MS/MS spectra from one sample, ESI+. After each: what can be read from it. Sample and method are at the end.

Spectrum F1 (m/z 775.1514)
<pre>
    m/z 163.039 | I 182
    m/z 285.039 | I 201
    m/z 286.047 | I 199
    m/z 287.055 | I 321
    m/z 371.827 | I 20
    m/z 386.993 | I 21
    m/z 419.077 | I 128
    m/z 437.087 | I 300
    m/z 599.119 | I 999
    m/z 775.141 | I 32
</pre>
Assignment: Ion formula probably C38H31O18+. A better scan would help confirm this. RT = 6.1 min.
Peaks:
- 163.039 C9H7O3+
- 285.039 C15H9O6+
- 286.047 C15H10O6+•
- 287.055 C15H11O6+
- 419.077 C23H15O8+
- 437.087 C23H17O9+
- 599.119 C32H23O12+

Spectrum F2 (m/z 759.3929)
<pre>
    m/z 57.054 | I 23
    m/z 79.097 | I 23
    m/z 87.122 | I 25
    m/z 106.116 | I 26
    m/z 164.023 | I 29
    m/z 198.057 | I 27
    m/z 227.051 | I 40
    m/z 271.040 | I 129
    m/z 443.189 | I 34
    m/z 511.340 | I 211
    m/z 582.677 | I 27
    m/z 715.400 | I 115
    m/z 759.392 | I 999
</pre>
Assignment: Ion formula probably C39H60NaO13+. A better scan would help confirm this. RT = 6.1 min.
Peaks:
- 443.189 C19H32NaO10+
- 759.392 C39H60NaO13+ (precursor)

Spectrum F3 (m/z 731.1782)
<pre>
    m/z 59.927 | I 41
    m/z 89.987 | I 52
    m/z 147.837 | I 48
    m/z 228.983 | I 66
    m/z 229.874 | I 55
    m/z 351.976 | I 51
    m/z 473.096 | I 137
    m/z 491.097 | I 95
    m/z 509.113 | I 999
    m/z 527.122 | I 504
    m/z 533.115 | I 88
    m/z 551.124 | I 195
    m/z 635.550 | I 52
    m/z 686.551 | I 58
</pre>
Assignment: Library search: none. Candidate ion formulas, none certain: C29H35N2O20+ (score 0.17, explains 73%). RT = 6.3 min

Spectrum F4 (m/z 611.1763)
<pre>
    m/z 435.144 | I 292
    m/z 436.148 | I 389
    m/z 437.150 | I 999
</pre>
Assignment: Ion formula probably C31H31O13+. A better scan would help confirm this. Much of the strong signal is not assigned to this ion. RT = 6.3 min

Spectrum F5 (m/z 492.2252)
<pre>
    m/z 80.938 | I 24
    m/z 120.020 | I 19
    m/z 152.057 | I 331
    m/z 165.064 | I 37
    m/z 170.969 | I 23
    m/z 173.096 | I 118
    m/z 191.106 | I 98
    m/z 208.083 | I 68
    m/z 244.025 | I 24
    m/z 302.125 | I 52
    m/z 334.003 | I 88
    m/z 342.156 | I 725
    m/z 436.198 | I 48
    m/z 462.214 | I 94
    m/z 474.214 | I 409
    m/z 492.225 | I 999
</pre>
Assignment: Ion formula probably C26H30N5O5+. A better scan would help confirm this. RT = 6.4 min.
Peaks:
- 152.057 C5H6N5O+
- 173.096 C12H13O+
- 191.106 C12H15O2+
- 208.083 C8H10N5O2+
- 302.125 C14H16N5O3+
- 342.156 C17H20N5O3+
- 436.198 C23H26N5O4+ (loss of C3H4O)
- 462.214 C25H28N5O4+ (loss of CH2O)
- 474.214 C26H28N5O4+ (loss of H2O)
- 492.225 C26H30N5O5+ (precursor)

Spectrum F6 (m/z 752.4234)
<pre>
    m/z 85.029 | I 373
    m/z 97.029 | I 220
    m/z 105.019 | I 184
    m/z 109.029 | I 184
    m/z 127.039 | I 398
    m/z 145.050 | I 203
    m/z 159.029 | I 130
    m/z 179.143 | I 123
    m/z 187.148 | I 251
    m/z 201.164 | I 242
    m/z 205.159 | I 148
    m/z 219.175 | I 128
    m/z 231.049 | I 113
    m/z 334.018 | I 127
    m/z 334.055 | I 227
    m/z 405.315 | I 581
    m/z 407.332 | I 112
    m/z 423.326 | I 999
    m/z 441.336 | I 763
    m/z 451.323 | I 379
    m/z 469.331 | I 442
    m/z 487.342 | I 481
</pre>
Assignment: Ion formula probably C39H62NO13+. RT = 6.9 min.
Peaks:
- 85.029 C4H5O2+
- 97.029 C5H5O2+
- 105.019 C3H5O4+
- 109.029 C6H5O2+
- 127.039 C6H7O3+
- 145.050 C6H9O4+
- 159.029 C6H7O5+
- 179.143 C12H19O+
- 187.148 C14H19+
- 201.164 C15H21+
- 205.159 C14H21O+
- 219.175 C15H23O+
- 231.049 C9H11O7+
- 334.018 C14H8NO9+
- 334.055 C15H12NO8+
- 405.315 C29H41O+
- 407.332 C29H43O+
- 423.326 C29H43O2+
- 441.336 C29H45O3+
- 451.323 C30H43O3+
- 469.331 C30H45O4+
- 487.342 C30H47O5+

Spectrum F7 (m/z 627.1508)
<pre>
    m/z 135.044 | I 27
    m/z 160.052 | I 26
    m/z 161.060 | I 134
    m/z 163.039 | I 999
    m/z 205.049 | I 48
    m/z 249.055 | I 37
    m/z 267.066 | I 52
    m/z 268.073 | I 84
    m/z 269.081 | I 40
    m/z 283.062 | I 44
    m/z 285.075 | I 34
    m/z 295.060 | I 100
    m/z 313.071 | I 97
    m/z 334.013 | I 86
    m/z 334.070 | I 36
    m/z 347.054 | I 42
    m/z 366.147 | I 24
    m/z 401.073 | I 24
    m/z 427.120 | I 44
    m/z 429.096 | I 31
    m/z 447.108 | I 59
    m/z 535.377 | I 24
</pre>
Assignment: Ion formula probably C34H27O12+. RT = 7.2 min.
Peaks:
- 161.060 C10H9O2+
- 163.039 C9H7O3+
- 205.049 C11H9O4+
- 267.066 C16H11O4+
- 283.062 C16H11O5+
- 295.060 C17H11O5+
- 313.071 C17H13O6+
- 347.054 C20H11O6+
- 427.120 C26H19O6+
- 447.108 C25H19O8+

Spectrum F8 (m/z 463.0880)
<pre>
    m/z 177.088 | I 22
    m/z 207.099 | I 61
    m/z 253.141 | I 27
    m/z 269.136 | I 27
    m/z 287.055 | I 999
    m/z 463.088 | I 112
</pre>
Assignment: Tentatively Luteolin 7-glucuronide, O=C(O)C1OC(Oc2cc(O)c3c(=O)cc(-c4ccc(O)c(O)c4)oc3c2)C(O)C(O)C1O or a related isomer (C21H18O12, [M+H]+). Likely class: Flavonoids. RT = 7.3 min.
Peaks:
- 287.055 C15H11O6+
- 463.088 C21H19O12+ (precursor)
Possible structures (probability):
- Luteolin 7-glucuronide, O=C(O)C1OC(Oc2cc(O)c3c(=O)cc(-c4ccc(O)c(O)c4)oc3c2)C(O)C(O)C1O as [M+H]+, p=13%
- Scutellarein-7-glucuronide, O=C(O)C1OC(Oc2cc3oc(-c4ccc(O)cc4)cc(=O)c3c(O)c2O)C(O)C(O)C1O as [M+H]+, p=13%
- O=C(O)C1OC(Oc2cc(O)c3cc(O)c(-c4ccc(O)c(O)c4)[o+]c3c2)C(O)C(O)C1O as [M]+, p=8%
- O=C(O)C1OC(Oc2cc3c(O)cc(O)cc3[o+]c2-c2ccc(O)c(O)c2)C(O)C(O)C1O as [M]+, p=5%
- not listed, p=61%

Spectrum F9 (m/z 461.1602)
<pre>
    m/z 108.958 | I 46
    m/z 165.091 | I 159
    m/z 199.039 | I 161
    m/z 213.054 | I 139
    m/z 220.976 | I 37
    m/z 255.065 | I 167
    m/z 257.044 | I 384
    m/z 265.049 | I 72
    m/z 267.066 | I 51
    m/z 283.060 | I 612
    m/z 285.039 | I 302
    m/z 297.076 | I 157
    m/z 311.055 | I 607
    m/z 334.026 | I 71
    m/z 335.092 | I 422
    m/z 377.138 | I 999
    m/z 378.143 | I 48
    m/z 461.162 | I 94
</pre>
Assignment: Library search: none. Candidate ion formulas, none certain: C27H25O7+ (score 0.77, explains 88%). Assuming C27H25O7+: fragments: 377.138 C23H21O5+, 335.092 C20H15O5+, 311.055 C17H11O6+, 297.076 C17H13O5+, 285.039 C15H9O6+, 283.060 C16H11O5+, 267.066 C16H11O4+, 265.049 C16H9O4+, 257.044 C14H9O5+, 255.065 C15H11O4+, 213.054 C13H9O3+, 199.039 C12H7O3+, 165.091 C10H13O2+. RT = 7.4 min

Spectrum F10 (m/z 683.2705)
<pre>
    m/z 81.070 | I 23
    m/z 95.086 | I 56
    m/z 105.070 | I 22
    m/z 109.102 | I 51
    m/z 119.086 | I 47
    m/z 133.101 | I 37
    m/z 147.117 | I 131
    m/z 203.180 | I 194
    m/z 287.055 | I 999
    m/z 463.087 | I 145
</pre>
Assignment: Ion formula probably C36H43O13+. RT = 7.4 min.
Peaks:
- 95.086 C7H11+
- 109.102 C8H13+
- 119.086 C9H11+
- 147.117 C11H15+
- 203.180 C15H23+
- 287.055 C15H11O6+
- 463.087 C21H19O12+

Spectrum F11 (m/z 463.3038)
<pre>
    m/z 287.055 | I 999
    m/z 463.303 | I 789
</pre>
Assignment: The ion is C25H44NaO6+. Another ion of the same compound would help confirm this. Much of the strong signal is not assigned to this ion. RT = 7.4 min

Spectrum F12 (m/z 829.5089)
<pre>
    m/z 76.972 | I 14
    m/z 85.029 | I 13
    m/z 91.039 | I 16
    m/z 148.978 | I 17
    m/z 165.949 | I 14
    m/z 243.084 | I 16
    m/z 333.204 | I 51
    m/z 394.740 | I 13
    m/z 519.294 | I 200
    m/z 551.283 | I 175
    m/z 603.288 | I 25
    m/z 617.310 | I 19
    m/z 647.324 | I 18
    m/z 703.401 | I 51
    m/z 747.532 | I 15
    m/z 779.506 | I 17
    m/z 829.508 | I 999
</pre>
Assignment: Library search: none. No formula scored well. Low-mass fragments fit 91.039 C3H7O3+, 85.029 C4H5O2+. RT = 7.5 min

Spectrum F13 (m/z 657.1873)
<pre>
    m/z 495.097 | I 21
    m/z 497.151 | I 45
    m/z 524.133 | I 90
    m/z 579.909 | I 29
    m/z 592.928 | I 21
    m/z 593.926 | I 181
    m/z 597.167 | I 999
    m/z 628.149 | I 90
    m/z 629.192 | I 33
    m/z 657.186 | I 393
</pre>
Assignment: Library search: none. Candidate ion formulas, none certain: C38H29N2O9+ (score 0.08, explains 68%). Losses from the precursor: C2H4O2 to 597.167. RT = 7.7 min

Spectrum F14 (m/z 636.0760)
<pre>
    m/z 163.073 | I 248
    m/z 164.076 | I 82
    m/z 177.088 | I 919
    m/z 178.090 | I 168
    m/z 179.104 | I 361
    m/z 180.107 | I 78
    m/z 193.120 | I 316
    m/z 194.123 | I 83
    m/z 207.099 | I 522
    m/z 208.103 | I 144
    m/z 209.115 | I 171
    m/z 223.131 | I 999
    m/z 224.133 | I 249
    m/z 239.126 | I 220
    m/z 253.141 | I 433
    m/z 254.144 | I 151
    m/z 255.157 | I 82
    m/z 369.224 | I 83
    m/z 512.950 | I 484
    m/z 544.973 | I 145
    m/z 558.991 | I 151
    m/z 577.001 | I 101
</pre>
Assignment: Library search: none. No formula scored well. Losses from the precursor: C3H9N to 577.001. RT = 7.9 min

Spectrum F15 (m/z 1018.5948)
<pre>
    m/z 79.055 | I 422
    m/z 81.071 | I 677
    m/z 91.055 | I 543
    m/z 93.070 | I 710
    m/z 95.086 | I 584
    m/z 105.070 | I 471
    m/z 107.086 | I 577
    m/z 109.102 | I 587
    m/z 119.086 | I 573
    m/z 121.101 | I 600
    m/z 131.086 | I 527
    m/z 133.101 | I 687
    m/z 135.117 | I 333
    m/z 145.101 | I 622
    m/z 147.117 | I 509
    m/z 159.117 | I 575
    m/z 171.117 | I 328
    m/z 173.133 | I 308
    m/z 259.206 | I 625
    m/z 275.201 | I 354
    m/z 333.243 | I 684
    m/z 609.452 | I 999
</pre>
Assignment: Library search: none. No formula scored well. Low-mass fragments fit 173.133 C13H17+, 171.117 C13H15+, 159.117 C12H15+, 147.117 C11H15+, 145.101 C11H13+, 135.117 C10H15+, 133.101 C10H13+, 131.086 C10H11+, 121.101 C9H13+, 119.086 C9H11+, 109.102 C8H13+, 107.086 C8H11+, 105.070 C8H9+, 95.086 C7H11+, 93.070 C7H9+, 91.055 C7H7+, 81.071 C6H9+, 79.055 C6H7+. Often a marker: 91.055 (benzyl or tropylium); isomers are possible. RT = 8.0 min

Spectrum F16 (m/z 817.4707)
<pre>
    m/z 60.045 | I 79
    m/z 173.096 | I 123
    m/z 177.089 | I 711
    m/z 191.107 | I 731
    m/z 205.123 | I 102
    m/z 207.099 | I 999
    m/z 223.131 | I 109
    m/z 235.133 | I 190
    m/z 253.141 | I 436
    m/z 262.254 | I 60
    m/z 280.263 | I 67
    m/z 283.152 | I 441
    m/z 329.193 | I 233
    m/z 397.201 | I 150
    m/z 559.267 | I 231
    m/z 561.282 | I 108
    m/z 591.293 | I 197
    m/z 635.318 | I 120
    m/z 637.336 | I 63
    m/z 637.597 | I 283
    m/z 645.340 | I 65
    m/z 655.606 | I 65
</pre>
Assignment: Ion formula probably C40H74KO14+. Another ion of the same compound would help confirm this. RT = 8.0 min

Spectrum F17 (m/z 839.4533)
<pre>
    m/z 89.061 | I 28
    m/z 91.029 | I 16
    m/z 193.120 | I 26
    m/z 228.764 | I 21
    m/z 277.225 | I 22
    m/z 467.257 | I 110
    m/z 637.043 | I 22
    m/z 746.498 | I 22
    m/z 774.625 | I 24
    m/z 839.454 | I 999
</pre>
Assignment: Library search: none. No formula scored well. Low-mass fragments fit 91.029 C5H3N2+, 89.061 C4H9O2+. Often a marker: 89.061 (polyethylene glycol unit); isomers are possible. RT = 8.0 min

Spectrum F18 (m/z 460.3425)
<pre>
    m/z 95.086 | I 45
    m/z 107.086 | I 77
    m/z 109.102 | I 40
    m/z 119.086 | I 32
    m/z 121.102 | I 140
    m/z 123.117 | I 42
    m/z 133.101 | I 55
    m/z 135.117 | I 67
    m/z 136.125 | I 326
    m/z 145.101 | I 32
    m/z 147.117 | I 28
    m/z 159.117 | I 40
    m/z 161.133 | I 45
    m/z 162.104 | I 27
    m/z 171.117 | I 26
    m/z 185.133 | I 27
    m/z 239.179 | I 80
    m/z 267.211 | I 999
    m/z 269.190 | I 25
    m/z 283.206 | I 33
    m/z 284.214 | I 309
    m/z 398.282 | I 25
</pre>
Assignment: Ion formula probably C28H46NO4+. RT = 8.2 min.
Peaks:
- 95.086 C7H11+
- 107.086 C8H11+
- 121.102 C9H13+
- 123.117 C9H15+
- 133.101 C10H13+
- 135.117 C10H15+
- 159.117 C12H15+
- 161.133 C12H17+
- 239.179 C18H23+
- 267.211 C20H27+
- 284.214 C20H28O+•
Possible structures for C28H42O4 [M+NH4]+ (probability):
- CCCCCC(=O)OC1(C(C)=O)CCC2C3C=C(C)C4=CC(O)CCC4(C)C3CCC21C, p=14%
- not listed, p=86%

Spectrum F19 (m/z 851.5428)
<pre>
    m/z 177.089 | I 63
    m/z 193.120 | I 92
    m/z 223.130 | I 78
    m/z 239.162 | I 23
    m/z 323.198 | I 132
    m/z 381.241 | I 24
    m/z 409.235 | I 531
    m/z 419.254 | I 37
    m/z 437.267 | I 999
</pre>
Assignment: Ion formula probably C52H76NaO8+. RT = 8.2 min.
Peaks:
- 177.089 C9H14NaO2+
- 193.120 C10H18NaO2+
- 223.130 C11H20NaO3+
- 323.198 C20H28NaO2+
- 409.235 C24H34NaO4+
- 437.267 C26H38NaO4+

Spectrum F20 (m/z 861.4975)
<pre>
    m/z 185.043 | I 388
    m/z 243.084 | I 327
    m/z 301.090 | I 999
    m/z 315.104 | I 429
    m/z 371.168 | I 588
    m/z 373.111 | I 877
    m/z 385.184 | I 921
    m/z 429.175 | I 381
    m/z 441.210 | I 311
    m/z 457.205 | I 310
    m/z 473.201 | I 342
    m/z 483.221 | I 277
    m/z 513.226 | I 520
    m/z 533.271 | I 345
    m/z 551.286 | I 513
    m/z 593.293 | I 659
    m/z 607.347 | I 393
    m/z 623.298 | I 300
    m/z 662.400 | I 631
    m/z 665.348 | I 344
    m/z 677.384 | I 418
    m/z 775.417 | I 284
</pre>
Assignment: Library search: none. No formula scored well. RT = 8.3 min

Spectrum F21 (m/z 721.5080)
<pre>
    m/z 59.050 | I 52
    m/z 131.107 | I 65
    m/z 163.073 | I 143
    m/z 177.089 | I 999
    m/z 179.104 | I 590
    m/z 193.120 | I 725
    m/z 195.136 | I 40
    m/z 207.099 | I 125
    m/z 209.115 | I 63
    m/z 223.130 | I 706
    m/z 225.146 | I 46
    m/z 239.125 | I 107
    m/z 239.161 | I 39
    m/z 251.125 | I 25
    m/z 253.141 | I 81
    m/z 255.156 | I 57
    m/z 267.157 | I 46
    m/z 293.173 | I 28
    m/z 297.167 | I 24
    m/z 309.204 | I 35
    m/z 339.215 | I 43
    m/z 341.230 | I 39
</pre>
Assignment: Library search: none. Candidate ion formulas, none certain: C36H74NaO12+ (score 0.12, explains 100%). Low-mass fragments fit 131.107 C7H15O2+, 59.050 C3H7O+. RT = 8.3 min

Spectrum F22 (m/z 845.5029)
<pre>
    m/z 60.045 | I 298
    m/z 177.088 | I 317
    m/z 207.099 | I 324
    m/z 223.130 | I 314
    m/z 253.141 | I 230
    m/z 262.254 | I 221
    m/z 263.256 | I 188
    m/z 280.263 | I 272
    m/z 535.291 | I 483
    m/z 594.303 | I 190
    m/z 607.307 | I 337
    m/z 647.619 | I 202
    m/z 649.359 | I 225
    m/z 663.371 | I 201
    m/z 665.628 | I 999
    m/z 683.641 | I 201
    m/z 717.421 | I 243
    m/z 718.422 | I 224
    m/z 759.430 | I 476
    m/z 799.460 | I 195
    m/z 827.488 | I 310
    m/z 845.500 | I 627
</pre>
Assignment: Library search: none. No formula scored well. Losses from the precursor: C2H6O to 799.460. Low-mass fragments fit 60.045 C2H6NO+. RT = 8.3 min

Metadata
Species: Monarda punctata
Mass spectrometer: Orbitrap Fusion
Run details: setting: botanical garden, adult live plants; material: flower
Project: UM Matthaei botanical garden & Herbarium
